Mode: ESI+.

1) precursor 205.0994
189.0764 10
188.0720 15 C11H10NO2+ (NH3 lost)
185.0487 8
171.0596 7
170.0595 43 C11H8NO+ (H2O + NH3 lost)
161.0317 7
160.0751 6 C10H10NO+ (CH3NO lost)
159.0882 18
158.0928 6
155.0619 10 C10H7N2+ (CH6O2 lost)
147.0714 6
146.0602 100 C9H8NO+ (C2H5NO lost)
144.0837 21
143.0741 27
142.0651 38 C10H8N+ (CH5NO2 lost)
140.0456 8
132.0820 33 C9H10N+ (C2H3NO2 lost)
131.0669 10
130.0765 14
128.0415 10
120.9514 12
119.0730 11
118.0655 66 C8H8N+ (C3H5NO2 lost)
117.0630 19
116.0582 28
115.0567 13
106.0732 10
103.0554 9 C8H7+
91.0547 20 C7H7+
[M+H]+ of C11H12N2O2; best candidate, uncertain: Tryptophan, NC(Cc1c[nH]c2ccccc12)C(=O)O. Likely class: Indoles and derivatives. Confidence 0.69. RT 98 s.
Chance of each structure for C11H12N2O2 [M+H]+: Tryptophan, NC(Cc1c[nH]c2ccccc12)C(=O)O 0.69 | other 0.31

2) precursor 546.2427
527.2692 5
433.2443 4
408.2160 5 C20H30N3O6+
405.2137 7
333.1357 9
332.1459 100
326.1240 6 C15H20NO7+
318.1954 4
302.1691 6
299.1701 4
297.1304 6
281.1372 4
252.0940 4 C6H14N5O6+
249.0916 4 C17H13O2+
236.0902 11
235.0946 39
227.0469 4
216.1450 6 C8H18N5O2+
215.1349 9
213.0821 5 C4H13N4O6+
210.1057 6
203.1103 17
202.1094 4
193.1121 5
187.1072 33 C8H15N2O3+
186.1027 5 C11H12N3+
185.0956 25 C13H13O+
171.1097 5
167.1065 6 C10H15O2+
157.0982 20 C7H13N2O2+
148.0573 7
139.0893 4
130.0473 6
127.0913 5
116.0735 5
110.0754 4
Ion C22H36N5O11+, likely [M+H]+ of C22H35N5O11; structure open. A better scan would help confirm this. Confidence 0.91. RT 104 s.
Chance of each structure for C22H35N5O11 [M+H]+: CC(C)C(NC(=O)C(N)CC(=O)O)C(=O)N1CCCC1C(=O)NC(CO)C(=O)NC(CCC(=O)O)C(=O)O (in silico) 0.19 | other 0.81

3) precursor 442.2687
244.1318 51 C10H18N3O4+
234.0737 4
233.0737 13 C15H9N2O+
231.1161 12
230.1146 100 C9H16N3O4+
227.1035 15 C10H15N2O4+
213.0881 18 C9H13N2O4+
201.1216 5
186.1689 6
185.1664 7 C10H21N2O+
185.0956 5 C13H13O+
173.1287 13 C8H17N2O2+
147.0763 17 C5H11N2O3+
86.0955 9 C5H12N+
70.0676 9
Ion C20H36N5O6+, likely [M+H]+ of C20H35N5O6; structure open. Confidence 0.83. RT 108 s.
Chance of each structure for C20H35N5O6 [M+H]+: CCC(C)C(N)C(=O)NC(C(=O)N1CCCC1C(=O)NC(CC(N)=O)C(=O)O)C(C)C (in silico) 0.06 | CC(C)CC(N)C(=O)NC(C(=O)N1CCCC1C(=O)NC(CC(N)=O)C(=O)O)C(C)C (in silico) 0.04 | other 0.90

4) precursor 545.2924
513.4706 11
489.6605 10
382.1586 11
361.6815 11
332.1451 19 C13H22N3O7+
331.1577 16
316.1879 55
315.1217 10 C13H19N2O7+
314.1327 20
313.1552 10
298.1837 15
296.1214 11
270.1842 14
245.0828 20
244.1194 12
243.1318 13
235.0933 9
230.1139 100 C9H16N3O4+
218.1459 11
217.1216 10
215.1389 99 C10H19N2O3+
213.0877 22
211.1049 10 C5H15N4O5+
203.1077 26 C13H15O2+
195.0781 16
186.0900 11
185.1703 11
181.0921 25 C4H13N4O4+
174.1247 10 C7H16N3O2+
169.1311 23
167.0815 15 C8H11N2O2+
156.0558 13 C9H6N3+
128.1066 10 C7H14NO+
119.0838 12 C9H11+
90.0540 10 C3H8NO2+
70.0622 13
Ion C23H41N6O9+, likely [M+H]+ of C23H40N6O9; structure open. A better scan would help confirm this. Confidence 0.83. RT 108 s.
Chance of each structure for C23H40N6O9 [M+H]+: CC(C)C(NC(=O)C1CCCN1C(=O)C(NC(=O)C(CCC(N)=O)NC(=O)C(N)C(C)O)C(C)O)C(=O)O (in silico) 0.15 | other 0.85

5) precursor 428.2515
397.9084 5
317.1851 5
315.1853 5
245.1351 12
244.1317 100 C10H18N3O4+
233.0707 4 C15H9N2O+
229.1462 6 C13H17N4+
228.1053 5
227.1026 10 C10H15N2O4+
209.0714 4 C13H9N2O+
201.0973 9 C7H13N4O3+
186.0912 5 C12H12NO+
185.1552 7 C11H21O2+
157.1375 10
147.0775 40 C5H11N2O3+
130.0533 9
116.0738 4
86.0944 4
70.0707 7
Tentative composition C19H34N5O6+. Confidence 0.62. RT 110 s.
Chance of each structure for C19H33N5O6 [M+H]+: CCC(C)C(NC(=O)C(C)N)C(=O)N1CCCC1C(=O)NC(CCC(N)=O)C(=O)O (in silico) 0.09 | CC(C)CC(NC(=O)C(C)N)C(=O)N1CCCC1C(=O)NC(CCC(N)=O)C(=O)O (in silico) 0.04 | other 0.87

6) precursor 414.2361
245.1343 18
244.1313 100
227.1021 12 C10H15N2O4+
214.1279 12
213.1230 24 C10H17N2O3+
148.0716 5 C4H10N3O3+
147.0769 33 C5H11N2O3+
143.1187 12 C7H15N2O+
130.0517 10
Ion C18H32N5O6+, likely [M+H]+ of C18H31N5O6; structure open. A better scan would help confirm this. Confidence 0.87. RT 112 s.

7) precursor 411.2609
364.1348 6
342.1800 6
253.1628 4
250.1595 5 C18H20N+
245.1305 6
245.0441 5
244.1313 98 C10H18N3O4+
229.1170 5 C10H17N2O4+
227.0985 13
226.1208 7
214.1284 20
213.1246 100 C10H17N2O3+
199.1469 4 C15H19+
197.1370 6
186.0997 6
182.1126 6 C5H16N3O4+
173.0666 5 C5H9N4O3+
171.1492 9 C9H19N2O+
147.0757 41 C5H11N2O3+
143.1205 8
130.0475 23
127.0843 5
116.0719 18 C5H10NO2+
113.0852 4
86.0932 7
81.0487 6
72.0794 6 C4H10N+
71.0703 4
70.0672 11
Ion C20H35N4O5+, likely [M+H]+ of C20H34N4O5; structure open. Confidence 0.78. RT 113 s.
Chance of each structure for C20H34N4O5 [M+H]+: CC(C)C(N)C(=O)NC(C(=O)N1CCCC1C(=O)N1CCCC1C(=O)O)C(C)C 0.16 | other 0.84

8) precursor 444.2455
391.4493 9
329.2166 7 C15H29N4O4+
328.2112 7
315.1557 7 C14H23N2O6+
310.1626 9
293.1590 9
275.0678 8
261.1250 21
248.1370 16
246.1328 8
245.1232 22 C9H17N4O4+
244.1291 100 C10H18N3O4+
241.0825 7 C10H13N2O5+
230.1077 9
229.1554 8 C11H21N2O3+
227.1072 8 C15H15O2+
221.1216 14
217.1303 7 C8H17N4O3+
216.0983 10 C8H14N3O4+
201.1216 8
200.1375 8 C9H18N3O2+
197.1279 9 C10H17N2O2+
185.1129 9
184.1482 8
183.1089 9 C4H15N4O4+
173.1321 23 C13H17+
156.0798 8 C11H10N+
155.0859 9 C12H11+
147.0767 12 C5H11N2O3+
143.0870 9 C11H11+
142.0899 8
139.0819 8
130.0430 15
102.0615 9
71.0703 13
70.0654 12 C4H8N+
Ion C19H34N5O7+, likely [M+H]+ of C19H33N5O7; structure open. A better scan would help confirm this. Confidence 0.84. RT 117 s.

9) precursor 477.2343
431.1859 8 C19H31N2O7S+ (CH6N2 lost)
413.2422 7
378.1287 13 C14H24N3O7S+ (C6H13N lost)
314.1946 6
312.2013 7
310.2188 5
297.1012 5 C11H21O7S+
290.1219 5 C12H20NO7+
287.1438 6
251.1483 5
249.0962 31
233.1385 7
230.1601 8
229.1569 100
217.1178 14 C9H17N2O4+
215.0622 5
214.0567 33
212.1529 12
205.0640 7
203.0880 6 C13H15S+
199.1108 7 C14H15O+
185.0857 10 C7H13N4S+
181.0903 10 C7H17O3S+
171.0432 6
168.0631 21
167.0751 10 C6H15O3S+
166.0532 7 C5H12NO3S+
162.0852 6
157.0968 8 C7H13N2O2+
154.1032 5
153.1078 7
152.0606 5
151.0609 37
150.0556 43 C8H8NO2+
102.0550 5 C4H8NO2+
101.0658 5
Ion C20H37N4O7S+, likely [M+H]+ of C20H36N4O7S; structure open. A better scan would help confirm this. Confidence 0.70. RT 119 s.

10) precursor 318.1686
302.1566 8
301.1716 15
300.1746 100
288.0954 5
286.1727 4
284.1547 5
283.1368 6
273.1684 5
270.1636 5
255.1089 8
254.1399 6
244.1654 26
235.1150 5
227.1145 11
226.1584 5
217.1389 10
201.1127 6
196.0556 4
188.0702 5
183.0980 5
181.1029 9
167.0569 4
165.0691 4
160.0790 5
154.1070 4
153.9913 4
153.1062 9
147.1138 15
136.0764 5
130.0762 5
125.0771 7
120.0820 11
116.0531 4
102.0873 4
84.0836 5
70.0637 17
Tentative composition C18H24NO4+. A better scan would help confirm this. Much of the strong signal is not assigned to this ion. RT 120 s.

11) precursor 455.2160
375.1151 11
355.2374 9 C17H31N4O4+ (C3O4 lost)
352.1924 11
345.1935 8
331.0816 8
324.1294 8
300.1527 10
294.1710 14 C16H24NO4+
292.1294 8 C14H18N3O4+
269.1273 13 C11H17N4O4+
263.0964 11 C8H15N4O6+
260.1374 13 C14H18N3O2+
245.1274 13 C14H17N2O2+
244.1569 10
241.0822 31 C10H13N2O5+
230.1161 8
229.1460 11
225.1112 7
217.0648 11
216.1428 23
215.1392 100 C10H19N2O3+
213.0825 8 C4H13N4O6+
212.1530 10
211.1565 12 C10H19N4O+
209.1216 15
199.1739 7
195.0840 7
185.1705 7
185.1002 11
182.0782 12 C4H12N3O5+
181.0990 10
162.0934 13
152.0685 13
147.0795 11 C10H11O+
86.0943 9
84.0533 8
Composition C20H31N4O8+; not identified further. A better scan would help confirm this. Confidence 0.92. RT 121 s.
Chance of each structure for C20H32N4O9 [M+H-H2O]+: CC(C)C(NC(=O)C1CCCN1C(=O)C(CCC(=O)O)NC(=O)C(N)CCC(=O)O)C(=O)O (in silico) 0.17 | other 0.83

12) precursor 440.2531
419.2431 8
385.6823 8
328.1690 9 C18H22N3O3+
327.1707 23 C19H23N2O3+
326.2070 9
325.2083 8
309.1562 10
282.1797 6
271.0864 6
267.1442 7 C12H19N4O3+
244.1655 11 C11H22N3O3+
230.1160 37
229.1547 34 C11H21N2O3+
221.1124 6 C8H17N2O5+
217.0836 6
213.1016 10 C13H13N2O+
212.1029 100 C9H14N3O3+
211.1484 19 C16H19+
196.0573 19 C4H10N3O6+
195.0716 22 C4H11N4O5+
184.1108 37 C13H14N+
183.1470 18
181.0939 6 C4H13N4O4+
172.1538 8 C7H18N5+
171.0711 8
169.0235 8 C6H5N2O4+
167.0809 23 C8H11N2O2+
153.1079 7
138.0615 6
126.0579 8
125.0712 10 C6H9N2O+
122.1041 6
116.0737 9
102.0551 6 C4H8NO2+
98.0639 6
70.0691 7
Ion C20H34N5O6+, likely [M+H]+ of C20H33N5O6; structure open. A better scan would help confirm this. Confidence 0.89. RT 121 s.
Chance of each structure for C20H33N5O6 [M+H]+: CCC(C)C(N)C(=O)N1CCCC1C(=O)NC(CC(N)=O)C(=O)N1CCCC1C(=O)O (in silico) 0.05 | CC(C)CC(N)C(=O)N1CCCC1C(=O)NC(CC(N)=O)C(=O)N1CCCC1C(=O)O (in silico) 0.05 | other 0.90

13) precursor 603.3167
603.3204 6 C29H43N6O8+ (precursor)
504.2487 5 C24H34N5O7+ (C5H9NO lost)
457.2432 5
407.1956 13
360.1915 6
261.1256 5
245.1343 13
244.1309 100
233.1296 14
227.1045 6
226.1186 4 C10H16N3O3+
197.1310 22 C15H17+
169.1344 9 C9H17N2O+
147.0765 17 C5H11N2O3+
136.0798 4
[M+H]+ of C29H42N6O8; probably CC(C)C(N)C(=O)N1CCCC1C(=O)NC(Cc1ccc(O)cc1)C(=O)N1CCCC1C(=O)NC(CCC(N)=O)C(=O)O or a near isomer. Likely class: Polypeptides. Confidence 0.77. RT 125 s.
Chance of each structure for C29H42N6O8 [M+H]+: CC(C)C(N)C(=O)N1CCCC1C(=O)NC(Cc1ccc(O)cc1)C(=O)N1CCCC1C(=O)NC(CCC(N)=O)C(=O)O 0.77 | other 0.23

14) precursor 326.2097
322.1802 15
321.2057 10
276.1723 15 C15H22N3O2+ (CH6O2 lost)
251.1480 6
229.1530 40 C11H21N2O3+ (C5H7NO lost)
227.1174 7 C14H15N2O+ (C2H13NO3 lost)
226.9700 6
215.1458 10
213.1202 11
209.1153 8
208.1066 16 C10H14N3O2+
207.1021 7 C12H15O3+
206.1016 7
203.1060 8 C13H15O2+
198.1224 12 C9H16N3O2+
185.1632 12 C10H21N2O+
184.1532 10
183.1472 100 C10H19N2O+
181.1029 23 C14H13+
180.1091 14
180.0365 6
179.0884 7
176.0137 7
172.0364 7 C5H6N3O4+
168.1092 6
165.1279 6 C11H17O+
163.0928 6
158.0127 6
147.0173 6
146.0267 10
126.0800 8
121.0846 7
116.0731 29
86.1014 11
84.0453 13 C4H6NO+
70.0689 6
Tentative composition C16H28N3O4+. A better scan would help confirm this. Confidence 0.69. RT 125 s.
Chance of each structure for C16H27N3O4 [M+H]+: Ile-Pro-Pro, CCC(C)C(N)C(=O)N1CCCC1C(=O)N1CCCC1C(=O)O 0.20 | Leu-Pro-Pro, CC(C)CC(N)C(=O)N1CCCC1C(=O)N1CCCC1C(=O)O 0.19 | other 0.61

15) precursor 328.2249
323.1786 8
321.1895 8
313.1061 11
310.1399 7
276.1635 12
241.2073 7
236.1456 6
230.1563 13 C15H20NO+ (CH10N2O3 lost)
229.1562 100 C11H21N2O3+ (C5H9NO lost)
215.1363 16
214.1317 6
213.1278 22 C15H17O+
210.0226 6
209.0906 6
208.1084 11
199.1049 7
196.0731 6
191.0890 6
185.1528 6
183.1502 22 C10H19N2O+
181.0964 11 C9H13N2O2+
180.1221 6 C7H18NO4+
172.0448 8
170.1355 8
169.1241 6 C10H17O2+
165.1016 7 C9H13N2O+
156.0796 6 C11H10N+
149.0726 6 C8H9N2O+
146.0328 9
130.0473 6
116.0735 15
115.0867 7 C5H11N2O+
110.0714 8 C5H8N3+
98.0574 6
84.0424 10
70.0654 28 C4H8N+
Tentative composition C16H30N3O4+. Confidence 0.58. RT 127 s.
Chance of each structure for C16H29N3O4 [M+H]+: Diprotin B, CC(C)CC(NC(=O)C1CCCN1C(=O)C(N)C(C)C)C(=O)O 0.20 | CCC(C)C(NC(=O)C1CCCN1C(=O)C(N)C(C)C)C(=O)O 0.10 | Ile-Pro-Val, CCC(C)C(N)C(=O)N1CCCC1C(=O)NC(C(=O)O)C(C)C 0.08 | other 0.62

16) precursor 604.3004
504.2647 11
498.2468 11
489.2362 34 C24H33N4O7+
443.1866 11
442.2344 14
441.2387 25
361.2052 10
360.1963 48
356.1319 13
342.1797 23
327.1651 13
326.1700 100
320.1552 9 C11H22N5O6+
298.1629 17
262.1240 23 C18H16NO+
261.1258 47
246.1334 15
246.0634 11
245.1216 12 C9H17N4O4+
244.1324 58 C15H18NO2+
233.1344 36 C18H17+
230.1219 9
229.1173 21 C10H17N2O4+
227.1033 59 C10H15N2O4+
217.1186 11 C9H17N2O4+
212.1069 9 C14H14NO+
203.1067 11 C13H15O2+
197.1265 36
181.0954 13
172.8490 11
169.1351 90 C9H17N2O+
159.0807 11 C11H11O+
136.0783 23
129.1044 10
116.0738 19
115.0529 10 C9H7+
[M+H]+ of C29H41N5O9; probably beta-casochemotide-1, CC(C)C(NC(=O)C1CCCN1C(=O)C(N)Cc1ccc(O)cc1)C(=O)NC(CCC(=O)O)C(=O)N1CCCC1C(=O)O or a near isomer. Confidence 0.70. RT 132 s.
Chance of each structure for C29H41N5O9 [M+H]+: beta-casochemotide-1, CC(C)C(NC(=O)C1CCCN1C(=O)C(N)Cc1ccc(O)cc1)C(=O)NC(CCC(=O)O)C(=O)N1CCCC1C(=O)O 0.70 | other 0.30

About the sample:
Sample origin: Pseudomonas aeruginosa
Mass spectrometer: microTOF LC
Sample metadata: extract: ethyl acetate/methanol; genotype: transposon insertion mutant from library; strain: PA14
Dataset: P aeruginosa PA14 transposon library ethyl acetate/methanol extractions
Tags: proteomics
